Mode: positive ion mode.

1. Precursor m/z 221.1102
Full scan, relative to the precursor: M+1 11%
[221.112,1000] "C12H17N2S+ precursor" / [90.037,314] "C3H8NS+" / [71.991,228] "C2H2NS+" / [91.952,213] / [164.053,199] "C9H10NS+ (C3H7N lost)" / [164.855,168] / [73.011,156] "C3H5S+" / [105.070,156] "C8H9+" / [176.787,139] / [58.066,136] "C3H8N+"
Best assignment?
Tentatively Xylazine, Cc1cccc(C)c1NC1=NCCCS1 (C12H16N2S, [M+H]+). Elutes at 28.5 min. CE 53.
Structure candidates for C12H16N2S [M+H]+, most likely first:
- 64% Xylazine, Cc1cccc(C)c1NC1=NCCCS1
- 36% other

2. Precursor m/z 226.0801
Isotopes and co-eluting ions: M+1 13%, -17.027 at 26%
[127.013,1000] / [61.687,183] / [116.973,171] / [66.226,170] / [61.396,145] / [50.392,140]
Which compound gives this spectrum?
The ion is C12H15ClNO+. The selected precursor is its M+2 isotope peak. Elutes at 28.6 min. CE 53.

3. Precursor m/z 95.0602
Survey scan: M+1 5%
[54.034,1000] "C3H4N+ (C2H3N lost)" / [55.042,57] / [91.951,24] / [84.452,15] / [57.498,13]
Identity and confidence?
The ion is C5H7N2+. Elutes at 28.6 min. CE 53.

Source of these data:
Species: Rattus norvegicus
Acquired on: Thermo Q Exactive Orbitrap
This injection: time: 3 weeks treatment; health: control (group housed); dose: 15 mg/kg/day; treatment: fluoxetine; material: serum; group: Control
Study: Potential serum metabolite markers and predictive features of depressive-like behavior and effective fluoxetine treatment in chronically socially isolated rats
